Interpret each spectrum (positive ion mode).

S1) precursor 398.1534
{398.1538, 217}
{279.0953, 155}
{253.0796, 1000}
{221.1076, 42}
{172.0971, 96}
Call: Likely O=C(O)COCCN1CCN(C2=Nc3ccccc3Sc3ccccc32)CC1 (C21H23N3O3S, [M+H]+). Likely class: Benzothiazepines. Retention time: 900 s.
Peak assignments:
m/z 172.0971 C8H14NO3+
m/z 221.1076 C15H13N2+
m/z 253.0796 C15H13N2S+
m/z 279.0953 C17H15N2S+
m/z 398.1538 precursor
Structure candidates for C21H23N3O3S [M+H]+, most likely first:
O=C(O)COCCN1CCN(C2=Nc3ccccc3Sc3ccccc32)CC1: 75%
something else: 25%

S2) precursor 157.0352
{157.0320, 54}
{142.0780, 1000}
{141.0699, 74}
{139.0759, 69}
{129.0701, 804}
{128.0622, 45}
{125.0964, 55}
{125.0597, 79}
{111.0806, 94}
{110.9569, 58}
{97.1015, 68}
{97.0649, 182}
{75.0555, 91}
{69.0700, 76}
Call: Best ion formula, uncertain: C4H13O2S2+. Another ion of the same compound would help confirm this. Retention time: 871 s.

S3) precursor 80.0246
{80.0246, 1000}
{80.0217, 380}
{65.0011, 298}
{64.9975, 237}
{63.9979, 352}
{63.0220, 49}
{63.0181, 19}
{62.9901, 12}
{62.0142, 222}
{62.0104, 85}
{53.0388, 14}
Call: Ion formula C2H7OS+; adduct and structure open. The selected precursor is its M+1 isotope peak. Retention time: 902 s.

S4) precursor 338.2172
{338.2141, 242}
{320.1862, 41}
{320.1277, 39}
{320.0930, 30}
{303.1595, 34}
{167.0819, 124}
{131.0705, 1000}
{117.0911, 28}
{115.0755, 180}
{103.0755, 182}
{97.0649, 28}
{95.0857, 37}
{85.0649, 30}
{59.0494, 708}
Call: Best ion formula, uncertain: C15H32NO7+. Retention time: 881 s.
Peak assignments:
m/z 59.0494 C3H7O+
m/z 103.0755 C5H11O2+
m/z 115.0755 C6H11O2+
m/z 131.0705 C6H11O3+
m/z 338.2141 precursor

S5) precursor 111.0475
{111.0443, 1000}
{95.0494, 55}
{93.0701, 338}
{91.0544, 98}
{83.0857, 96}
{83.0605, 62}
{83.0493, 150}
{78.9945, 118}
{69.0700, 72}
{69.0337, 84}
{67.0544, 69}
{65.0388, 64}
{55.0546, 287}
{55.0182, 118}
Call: Not annotated. Retention time: 873 s.

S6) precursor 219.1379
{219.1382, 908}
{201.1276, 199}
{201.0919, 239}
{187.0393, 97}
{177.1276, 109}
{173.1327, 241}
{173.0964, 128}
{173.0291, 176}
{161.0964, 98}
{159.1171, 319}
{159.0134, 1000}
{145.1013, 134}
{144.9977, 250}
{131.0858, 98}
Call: Ion formula C14H19O2+; adduct and structure open. Possibly formed in the source. Retention time: 874 s.

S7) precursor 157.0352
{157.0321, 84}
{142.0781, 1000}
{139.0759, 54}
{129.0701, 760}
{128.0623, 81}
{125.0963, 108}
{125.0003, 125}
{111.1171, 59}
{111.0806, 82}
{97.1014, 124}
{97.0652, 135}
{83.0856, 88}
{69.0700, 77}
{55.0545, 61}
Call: Best ion formula, uncertain: C4H13O2S2+. Another ion of the same compound would help confirm this. Retention time: 892 s.

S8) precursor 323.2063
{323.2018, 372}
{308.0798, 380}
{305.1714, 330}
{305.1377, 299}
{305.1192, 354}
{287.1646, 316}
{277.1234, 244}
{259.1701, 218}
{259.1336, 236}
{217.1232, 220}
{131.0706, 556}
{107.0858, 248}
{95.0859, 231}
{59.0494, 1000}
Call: Ion formula C15H31O7+; adduct and structure open. A better scan would help confirm this. Retention time: 904 s.

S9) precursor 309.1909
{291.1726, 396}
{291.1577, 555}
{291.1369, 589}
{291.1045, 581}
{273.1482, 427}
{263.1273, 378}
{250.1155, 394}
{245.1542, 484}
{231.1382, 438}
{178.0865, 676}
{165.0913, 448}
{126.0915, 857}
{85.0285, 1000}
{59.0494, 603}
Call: Ion formula C14H29O7+; adduct and structure open. A better scan would help confirm this. Retention time: 871 s.

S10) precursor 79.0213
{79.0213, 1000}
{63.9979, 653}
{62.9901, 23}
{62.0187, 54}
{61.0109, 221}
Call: C2H6OS, seen as [M+H]+; assigned to Dimethyl sulfoxide, C[S+](C)[O-]. Retention time: 890 s.
Peak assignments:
m/z 61.0109 C2H5S+ loss of H2O
m/z 79.0213 precursor
Structure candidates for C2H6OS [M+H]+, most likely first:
Dimethyl sulfoxide, C[S+](C)[O-]: 90%
something else: 10%

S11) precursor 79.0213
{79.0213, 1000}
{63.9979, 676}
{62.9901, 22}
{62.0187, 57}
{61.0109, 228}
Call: C2H6OS, seen as [M+H]+; assigned to Dimethyl sulfoxide, C[S+](C)[O-]. Retention time: 880 s.
Peak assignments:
m/z 61.0109 C2H5S+ loss of H2O
m/z 79.0213 precursor
Structure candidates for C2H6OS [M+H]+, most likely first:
Dimethyl sulfoxide, C[S+](C)[O-]: 90%
something else: 10%

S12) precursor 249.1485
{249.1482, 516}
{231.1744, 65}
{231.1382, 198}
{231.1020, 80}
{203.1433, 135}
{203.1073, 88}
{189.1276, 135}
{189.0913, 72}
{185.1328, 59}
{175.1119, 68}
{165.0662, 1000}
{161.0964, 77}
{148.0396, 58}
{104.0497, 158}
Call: Likely formula C15H20O3 ([M+H]+, ion C15H21O3+). Retention time: 897 s.

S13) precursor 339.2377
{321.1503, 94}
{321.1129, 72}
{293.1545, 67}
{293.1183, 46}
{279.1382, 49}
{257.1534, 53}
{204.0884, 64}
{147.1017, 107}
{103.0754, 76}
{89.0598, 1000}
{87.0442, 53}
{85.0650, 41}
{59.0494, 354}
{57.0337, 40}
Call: Likely formula C16H34O7 ([M+H]+, ion C16H35O7+). Likely class: Organooxygen compounds. Retention time: 873 s.
Peak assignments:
m/z 57.0337 C3H5O+
m/z 59.0494 C3H7O+
m/z 85.0650 C5H9O+
m/z 87.0442 C4H7O2+
m/z 89.0598 C4H9O2+
m/z 103.0754 C5H11O2+
m/z 147.1017 C7H15O3+

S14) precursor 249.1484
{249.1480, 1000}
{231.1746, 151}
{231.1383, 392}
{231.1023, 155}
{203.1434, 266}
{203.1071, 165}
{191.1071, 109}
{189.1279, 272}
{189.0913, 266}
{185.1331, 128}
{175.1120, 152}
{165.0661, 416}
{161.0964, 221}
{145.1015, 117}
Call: Likely formula C15H20O3 ([M+H]+, ion C15H21O3+). Likely class: Prenol lipids. Retention time: 874 s.
Peak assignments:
m/z 145.1015 C11H13+
m/z 161.0964 C11H13O+ loss of C4H8O2
m/z 175.1120 C12H15O+ loss of C3H6O2
m/z 185.1331 C14H17+ loss of CH2O2 + H2O
m/z 189.0913 C12H13O2+ loss of C3H8O
m/z 189.1279 C13H17O+ loss of C2H4O2
m/z 191.1071 C12H15O2+ loss of C3H6O
m/z 203.1071 C13H15O2+ loss of C2H6O
m/z 203.1434 C14H19O+ loss of CH2O2
m/z 231.1383 C15H19O2+ loss of H2O
m/z 249.1480 precursor

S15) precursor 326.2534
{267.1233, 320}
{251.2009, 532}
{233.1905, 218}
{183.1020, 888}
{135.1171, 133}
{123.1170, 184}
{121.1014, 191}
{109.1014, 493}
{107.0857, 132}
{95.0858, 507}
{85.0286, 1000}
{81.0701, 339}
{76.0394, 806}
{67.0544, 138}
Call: Ion formula C15H36NO6+; adduct and structure open. Likely class: Organooxygen compounds. A better scan would help confirm this. Retention time: 904 s.
Peak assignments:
m/z 67.0544 C5H7+
m/z 81.0701 C6H9+
m/z 85.0286 C4H5O2+
m/z 95.0858 C7H11+
m/z 107.0857 C8H11+
m/z 109.1014 C8H13+
m/z 121.1014 C9H13+
m/z 123.1170 C9H15+
m/z 135.1171 C10H15+

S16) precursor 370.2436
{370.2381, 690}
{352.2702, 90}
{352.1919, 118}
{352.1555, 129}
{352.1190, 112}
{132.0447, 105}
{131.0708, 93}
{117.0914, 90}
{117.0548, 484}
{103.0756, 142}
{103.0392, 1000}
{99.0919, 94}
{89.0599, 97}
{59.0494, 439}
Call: Low-mass fragments fit 131.0708 C6H11O3+, 117.0914 C6H13O2+, 117.0548 C5H9O3+, 103.0756 C5H11O2+, 103.0392 C4H7O3+, 99.0919 C5H11N2+, 89.0599 C4H9O2+, 59.0494 C3H7O+. Formula candidates: C16H36NO8+ (61% of fragment height). Retention time: 875 s.

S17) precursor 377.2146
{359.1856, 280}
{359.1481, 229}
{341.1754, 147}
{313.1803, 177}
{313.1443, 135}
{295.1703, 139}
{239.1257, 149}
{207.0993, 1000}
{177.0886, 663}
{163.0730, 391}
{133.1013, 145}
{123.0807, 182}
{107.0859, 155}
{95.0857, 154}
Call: Tentatively COCN(CO)c1nc(N(COC)COC)nc(N(COC)COC)n1 (C14H28N6O6, [M+H]+). Retention time: 885 s.
Peak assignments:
m/z 95.0857 C7H11+
m/z 107.0859 C8H11+
m/z 123.0807 C8H11O+
m/z 133.1013 C10H13+
m/z 163.0730 C6H7N6+
m/z 177.0886 C7H9N6+
m/z 207.0993 C8H11N6O+
Structure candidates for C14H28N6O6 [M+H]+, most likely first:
COCN(CO)c1nc(N(COC)COC)nc(N(COC)COC)n1: 60%
COCN(COC)c1nc(N(COC)COC)nc(N(COC)OC)n1: 4%
something else: 36%

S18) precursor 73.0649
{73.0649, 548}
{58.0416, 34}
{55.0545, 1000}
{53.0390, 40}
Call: Likely formula C4H8O ([M+H]+, ion C4H9O+). Likely class: Organooxygen compounds. Retention time: 894 s.
Peak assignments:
m/z 55.0545 C4H7+ loss of H2O
m/z 73.0649 precursor
Structure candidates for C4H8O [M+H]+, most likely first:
Butanone, CCC(C)=O: 47%
2-methylpropanal, CC(C)C=O: 11%
something else: 42%

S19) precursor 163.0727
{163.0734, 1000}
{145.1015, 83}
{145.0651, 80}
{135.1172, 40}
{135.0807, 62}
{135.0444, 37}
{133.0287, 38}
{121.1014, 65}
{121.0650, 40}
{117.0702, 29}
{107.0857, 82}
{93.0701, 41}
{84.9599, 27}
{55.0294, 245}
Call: Low-mass fragments fit 121.0650 C8H9O+, 107.0857 C8H11+, 93.0701 C7H9+, 55.0294 C2H3N2+. Retention time: 876 s.

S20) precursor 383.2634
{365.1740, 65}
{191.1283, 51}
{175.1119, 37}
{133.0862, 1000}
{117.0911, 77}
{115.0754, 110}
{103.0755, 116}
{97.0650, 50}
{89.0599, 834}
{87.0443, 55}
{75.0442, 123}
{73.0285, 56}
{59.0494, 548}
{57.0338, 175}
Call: Likely formula C18H38O8 ([M+H]+, ion C18H39O8+). Retention time: 885 s.
Peak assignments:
m/z 57.0338 C3H5O+
m/z 59.0494 C3H7O+
m/z 73.0285 C3H5O2+
m/z 75.0442 C3H7O2+
m/z 87.0443 C4H7O2+
m/z 89.0599 C4H9O2+
m/z 97.0650 C6H9O+
m/z 103.0755 C5H11O2+
m/z 115.0754 C6H11O2+
m/z 117.0911 C6H13O2+
m/z 133.0862 C6H13O3+
m/z 191.1283 C9H19O4+

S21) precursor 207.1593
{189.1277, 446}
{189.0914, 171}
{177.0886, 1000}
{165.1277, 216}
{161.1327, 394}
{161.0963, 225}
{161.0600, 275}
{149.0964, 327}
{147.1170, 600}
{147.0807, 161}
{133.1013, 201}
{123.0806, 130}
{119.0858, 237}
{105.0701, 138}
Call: Ion formula C10H23O4+; adduct and structure open. A better scan would help confirm this. Some main peaks are unassigned, so the spectrum may be mixed. Retention time: 884 s.

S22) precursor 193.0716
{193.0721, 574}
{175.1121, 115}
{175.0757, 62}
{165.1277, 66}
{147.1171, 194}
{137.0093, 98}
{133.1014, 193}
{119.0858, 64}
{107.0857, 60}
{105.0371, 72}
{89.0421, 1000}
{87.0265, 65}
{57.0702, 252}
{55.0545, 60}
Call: Low-mass fragments fit 57.0702 C4H9+, 55.0545 C4H7+. Formula candidates: C8H17OS2+ (52% of fragment height). Retention time: 898 s.

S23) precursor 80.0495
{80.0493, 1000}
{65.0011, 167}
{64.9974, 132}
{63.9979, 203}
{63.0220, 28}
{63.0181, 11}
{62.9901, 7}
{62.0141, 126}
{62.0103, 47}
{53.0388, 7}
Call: Best ion formula, uncertain: C5H6N+. Retention time: 897 s.

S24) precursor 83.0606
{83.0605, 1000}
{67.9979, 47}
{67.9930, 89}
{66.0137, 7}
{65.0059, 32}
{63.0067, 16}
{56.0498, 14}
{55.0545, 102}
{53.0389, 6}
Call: Likely formula C4H6N2 ([M+H]+, ion C4H7N2+). Retention time: 878 s.

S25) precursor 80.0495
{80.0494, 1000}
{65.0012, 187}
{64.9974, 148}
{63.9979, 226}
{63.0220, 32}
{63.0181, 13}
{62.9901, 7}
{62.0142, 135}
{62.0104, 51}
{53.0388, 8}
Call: Best ion formula, uncertain: C5H6N+. Retention time: 875 s.

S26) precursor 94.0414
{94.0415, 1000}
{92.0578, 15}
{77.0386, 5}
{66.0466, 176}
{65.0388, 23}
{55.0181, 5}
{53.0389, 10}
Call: Precursor loses CO to 66.0466. Low-mass fragments fit 65.0388 C5H5+, 53.0389 C4H5+. Retention time: 890 s.

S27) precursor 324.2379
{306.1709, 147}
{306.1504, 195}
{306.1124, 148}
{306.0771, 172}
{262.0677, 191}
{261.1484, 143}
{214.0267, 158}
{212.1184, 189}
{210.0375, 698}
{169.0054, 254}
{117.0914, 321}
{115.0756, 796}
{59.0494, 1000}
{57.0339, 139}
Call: Best ion formula, uncertain: C15H34NO6+. Retention time: 873 s.

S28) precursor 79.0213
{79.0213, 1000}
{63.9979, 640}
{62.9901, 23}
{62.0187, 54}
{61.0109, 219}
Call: C2H6OS, seen as [M+H]+; assigned to Dimethyl sulfoxide, C[S+](C)[O-]. Retention time: 901 s.
Peak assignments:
m/z 61.0109 C2H5S+ loss of H2O
m/z 79.0213 precursor
Structure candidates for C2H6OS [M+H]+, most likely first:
Dimethyl sulfoxide, C[S+](C)[O-]: 90%
something else: 10%

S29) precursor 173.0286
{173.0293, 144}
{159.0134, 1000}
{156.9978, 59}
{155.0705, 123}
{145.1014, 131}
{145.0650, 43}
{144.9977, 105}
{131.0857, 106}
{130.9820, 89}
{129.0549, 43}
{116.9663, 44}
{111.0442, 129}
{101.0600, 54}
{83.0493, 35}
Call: Precursor loses C2H4 to 144.9977. Low-mass fragments fit 111.0442 C6H7O2+, 101.0600 C5H9O2+. Retention time: 874 s.

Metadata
Acquired on: Q Exactive HF
Sample metadata: method: LC-HRMS Q Exactive HF, positive mode; material: river surface water; setting: river, Luxembourg monitoring; extract: solid-phase extraction (HLB disk), acetonitrile/water 10:90
Dataset: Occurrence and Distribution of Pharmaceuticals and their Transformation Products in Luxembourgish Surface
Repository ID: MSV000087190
